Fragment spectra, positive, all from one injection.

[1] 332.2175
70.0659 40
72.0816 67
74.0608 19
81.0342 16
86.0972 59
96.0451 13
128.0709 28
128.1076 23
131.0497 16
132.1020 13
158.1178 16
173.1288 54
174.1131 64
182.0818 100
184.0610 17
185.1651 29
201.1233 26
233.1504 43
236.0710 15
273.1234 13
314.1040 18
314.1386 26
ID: Fragments with one fitting formula: 174.1131 C8H16NO3+, 128.1076 C7H14NO+, 128.0709 C6H10NO2+, 96.0451 C5H6NO+, 86.0972 C5H12N+, 81.0342 C5H5O+, 74.0608 C3H8NO+, 72.0816 C4H10N+, 70.0659 C4H8N+. Candidate ion formulas, none certain: C15H30N3O5+ (80% of fragment height). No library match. Observed at 7.3 min.

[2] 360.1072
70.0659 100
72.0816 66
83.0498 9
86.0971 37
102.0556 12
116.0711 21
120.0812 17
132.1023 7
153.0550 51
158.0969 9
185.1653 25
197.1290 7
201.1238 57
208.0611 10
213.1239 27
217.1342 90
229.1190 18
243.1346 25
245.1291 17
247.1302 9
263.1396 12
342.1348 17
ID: Fragments with one fitting formula: 158.0969 C11H12N+, 153.0550 C8H9O3+, 132.1023 C6H14NO2+, 120.0812 C8H10N+, 116.0711 C5H10NO2+, 102.0556 C4H8NO2+, 86.0971 C5H12N+, 83.0498 C5H7O+, 72.0816 C4H10N+, 70.0659 C4H8N+. No confident formula. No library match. Observed at 7.3 min.

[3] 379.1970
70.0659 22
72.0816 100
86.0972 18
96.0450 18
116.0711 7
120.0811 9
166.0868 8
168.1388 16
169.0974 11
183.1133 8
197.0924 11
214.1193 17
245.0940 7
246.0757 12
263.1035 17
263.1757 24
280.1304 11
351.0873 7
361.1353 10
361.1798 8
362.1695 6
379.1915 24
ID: Candidate ion formulas, none certain: C18H27N4O5+ (89% of fragment height). If right, neutral C18H26N4O5, [M+H]+. If C18H27N4O5+: assigned ions: 280.1304 C13H18N3O4+, 263.1757 C15H23N2O2+, 263.1035 C13H15N2O4+, 245.0940 C13H13N2O3+, 214.1193 C9H16N3O3+, 197.0924 C9H13N2O3+, 183.1133 C9H15N2O2+, 169.0974 C8H13N2O2+, 168.1388 C10H18NO+, 166.0868 C9H12NO2+, 120.0811 C8H10N+, 116.0711 C5H10NO2+, 96.0450 C5H6NO+, 86.0972 C5H12N+, 72.0816 C4H10N+, 70.0659 C4H8N+. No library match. Observed at 7.3 min.

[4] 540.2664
70.0660 53 C4H8N+
72.0816 12 C4H10N+
84.0451 7 C4H6NO+
84.0813 7 C5H10N+
86.0972 100 C5H12N+
110.0719 14 C5H8N3+
116.0712 12 C5H10NO2+
148.0610 10 C5H10NO4+
157.1342 71 C8H17N2O+
181.0971 7 C9H13N2O2+
185.1290 10 C9H17N2O2+
197.1293 16 C10H17N2O2+
209.0929 11 C10H13N2O3+
213.1238 7 C10H17N2O3+
227.1030 6 C10H15N2O4+
231.0980 9 C9H15N2O5+
252.1339 10
261.1437 6
269.1508 14 C13H21N2O4+
365.2196 15
522.2028 7
540.2661 21 C24H38N5O9+ precursor
ID: C24H38N5O9+; most likely C24H37N5O9 as [M+H]+. No structure assigned. Observed at 7.3 min.

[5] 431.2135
70.0659 46 C4H8N+
72.0816 16 C4H10N+
81.0342 4 C5H5O+
84.0456 7 C4H6NO+
86.0972 36 C5H12N+
110.0719 7 C5H8N3+
116.0707 8 C5H10NO2+
144.1026 6 C7H14NO2+
156.0779 5 C6H10N3O2+
158.0970 5 C11H12N+
178.0863 15 C10H12NO2+
183.1135 5 C9H15N2O2+
187.1084 12 C8H15N2O3+
204.0990 12 C7H14N3O4+
213.1240 6 C10H17N2O3+
226.1190 15 C10H16N3O3+
237.1255 4
238.1238 5 C16H16NO+ (C2H15N3O7 lost)
256.1287 19
387.2287 8
413.2028 12
431.2133 100 C18H31N4O8+ precursor
ID: Tentative composition C18H31N4O8+. This spectrum alone may not be enough to confirm it. Observed at 7.3 min.

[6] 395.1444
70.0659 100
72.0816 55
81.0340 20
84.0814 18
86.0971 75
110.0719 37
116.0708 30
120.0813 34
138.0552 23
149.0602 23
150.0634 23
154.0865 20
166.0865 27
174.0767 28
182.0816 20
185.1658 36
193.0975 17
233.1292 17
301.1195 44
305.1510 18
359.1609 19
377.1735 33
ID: Candidate ion formulas, none certain: C18H23N2O8+ (81% of fragment height). If right, neutral C18H22N2O8, [M+H]+. If C18H23N2O8+: peaks explained: 305.1510 C16H21N2O4+, 301.1195 C16H17N2O4+, 233.1292 C13H17N2O2+, 193.0975 C10H13N2O2+, 182.0816 C9H12NO3+, 174.0767 C7H12NO4+, 166.0865 C9H12NO2+, 154.0865 C8H12NO2+, 149.0602 C9H9O2+, 138.0552 C7H8NO2+, 120.0813 C8H10N+, 116.0708 C5H10NO2+, 86.0971 C5H12N+, 84.0814 C5H10N+, 81.0340 C5H5O+, 72.0816 C4H10N+, 70.0659 C4H8N+. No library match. Observed at 7.3 min.

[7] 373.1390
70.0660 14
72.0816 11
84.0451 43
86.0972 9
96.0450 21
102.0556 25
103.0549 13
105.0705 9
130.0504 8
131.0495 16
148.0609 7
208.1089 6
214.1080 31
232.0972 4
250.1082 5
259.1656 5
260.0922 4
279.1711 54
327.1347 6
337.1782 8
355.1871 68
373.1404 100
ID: Fragments with one fitting formula: 130.0504 C5H8NO3+, 105.0705 C8H9+, 103.0549 C8H7+, 102.0556 C4H8NO2+, 96.0450 C5H6NO+, 86.0972 C5H12N+, 84.0451 C4H6NO+, 72.0816 C4H10N+, 70.0660 C4H8N+. No confident formula. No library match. Observed at 7.3 min.

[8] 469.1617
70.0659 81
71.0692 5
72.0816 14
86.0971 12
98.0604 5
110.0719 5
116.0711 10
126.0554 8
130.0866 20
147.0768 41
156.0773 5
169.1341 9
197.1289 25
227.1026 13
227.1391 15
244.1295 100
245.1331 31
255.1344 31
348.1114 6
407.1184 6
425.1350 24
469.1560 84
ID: Fragments with one fitting formula: 169.1341 C9H17N2O+, 156.0773 C6H10N3O2+, 147.0768 C5H11N2O3+, 130.0866 C6H12NO2+, 126.0554 C6H8NO2+, 116.0711 C5H10NO2+, 110.0719 C5H8N3+, 86.0971 C5H12N+, 72.0816 C4H10N+, 70.0659 C4H8N+. Candidate ion formulas, none certain: C25H21N6O4+ (89% of fragment height). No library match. Observed at 7.3 min.

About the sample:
Source given for the study: cereal vinegar sediment (food)
Mass spectrometer: Q Exactive HF-X
Extract: 80% methanol
Material: cereal vinegar sediment
Method: positive mode, HSS T3, Q Exactive HF-X
Study: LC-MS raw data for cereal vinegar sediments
Tags: cereal vinegar sediment, LC-MS
